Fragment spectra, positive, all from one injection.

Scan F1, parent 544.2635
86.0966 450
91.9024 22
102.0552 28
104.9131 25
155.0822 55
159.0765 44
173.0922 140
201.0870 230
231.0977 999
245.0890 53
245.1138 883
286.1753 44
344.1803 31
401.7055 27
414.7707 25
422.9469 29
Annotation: Ion C23H38N5O10+, likely [M+H]+ of C23H37N5O10; structure open. RT 1.8 min.
Peaks: 245.1138 C10H17N2O5+; 245.0890 C8H13N4O5+; 231.0977 C9H15N2O5+; 201.0870 C8H13N2O4+; 173.0922 C7H13N2O3+; 159.0765 C6H11N2O3+; 155.0822 C7H11N2O2+; 86.0966 C5H12N+

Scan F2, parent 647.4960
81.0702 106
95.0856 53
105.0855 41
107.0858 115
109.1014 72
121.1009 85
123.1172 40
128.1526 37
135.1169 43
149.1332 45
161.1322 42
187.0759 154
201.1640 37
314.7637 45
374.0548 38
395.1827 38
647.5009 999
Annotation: Fragments with one fitting formula: 161.1322 C12H17+, 149.1332 C11H17+, 135.1169 C10H15+, 123.1172 C9H15+, 121.1009 C9H13+, 109.1014 C8H13+, 107.0858 C8H11+, 95.0856 C7H11+, 81.0702 C6H9+. Tentative formulas, best first: C43H68O2P+, score 0.16. RT 7.4 min.

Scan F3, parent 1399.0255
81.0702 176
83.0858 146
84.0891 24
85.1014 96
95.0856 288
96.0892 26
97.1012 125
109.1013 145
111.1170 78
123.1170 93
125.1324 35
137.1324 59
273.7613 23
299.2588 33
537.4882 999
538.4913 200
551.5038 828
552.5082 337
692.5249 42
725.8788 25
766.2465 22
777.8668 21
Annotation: Fragments with one fitting formula: 137.1324 C10H17+, 123.1170 C9H15+, 111.1170 C8H15+, 109.1013 C8H13+, 97.1012 C7H13+, 95.0856 C7H11+, 85.1014 C6H13+, 83.0858 C6H11+, 81.0702 C6H9+. RT 5.6 min.

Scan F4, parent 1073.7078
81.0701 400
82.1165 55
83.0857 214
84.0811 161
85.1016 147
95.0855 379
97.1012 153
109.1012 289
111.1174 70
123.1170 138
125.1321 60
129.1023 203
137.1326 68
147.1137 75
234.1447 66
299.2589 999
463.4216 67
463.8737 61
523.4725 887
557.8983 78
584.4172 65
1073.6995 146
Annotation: Fragments with one fitting formula: 137.1326 C10H17+, 129.1023 C6H13N2O+, 125.1321 C9H17+, 123.1170 C9H15+, 111.1174 C8H15+, 109.1012 C8H13+, 97.1012 C7H13+, 95.0855 C7H11+, 85.1016 C6H13+, 84.0811 C5H10N+, 83.0857 C6H11+, 81.0701 C6H9+. Often a marker: 84.0811 (lysine or pipecolate immonium); isomers are possible. RT 7.7 min.

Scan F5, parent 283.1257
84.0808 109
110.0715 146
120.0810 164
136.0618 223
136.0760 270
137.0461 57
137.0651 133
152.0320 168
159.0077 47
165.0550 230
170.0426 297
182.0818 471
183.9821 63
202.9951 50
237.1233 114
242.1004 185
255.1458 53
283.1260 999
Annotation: Best ion formula, uncertain: C11H20N2NaO5+. This scan alone may not settle the call. RT 0.6 min.
Possible structures for C11H20N2O5 [M+Na]+ (probability): gamma-Glutamylleucine, CC(C)CC(NC(=O)CCC(N)C(=O)O)C(=O)O (7%); gamma-Glu-Ile, CCC(C)C(NC(=O)CCC(N)C(=O)O)C(=O)O (3%); something else (90%)
Peaks: 283.1260 precursor; 242.1004 C9H17NNaO5+ (loss of C2H3N); 182.0818 C9H12NO3+; 170.0426 C5H9NNaO4+; 165.0550 C9H9O3+; 152.0320 C5H7NNaO3+; 136.0760 C8H10NO+; 120.0810 C8H10N+; 84.0808 C5H10N+

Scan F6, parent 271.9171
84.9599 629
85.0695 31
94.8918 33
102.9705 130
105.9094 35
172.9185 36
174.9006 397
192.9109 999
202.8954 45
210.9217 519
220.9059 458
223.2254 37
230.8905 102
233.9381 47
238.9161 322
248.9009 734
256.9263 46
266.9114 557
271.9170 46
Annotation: Reads as inorganic or metal-containing ion. RT 8.3 min.

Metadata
Sample origin: Bacillus subtilis
Instrument: Q Exactive
Study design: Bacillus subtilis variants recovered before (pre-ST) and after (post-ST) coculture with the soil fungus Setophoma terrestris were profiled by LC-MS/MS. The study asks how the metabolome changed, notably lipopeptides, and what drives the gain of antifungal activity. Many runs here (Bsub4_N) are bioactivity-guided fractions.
Dataset: Bacillus-Fungus interaction IV
Repository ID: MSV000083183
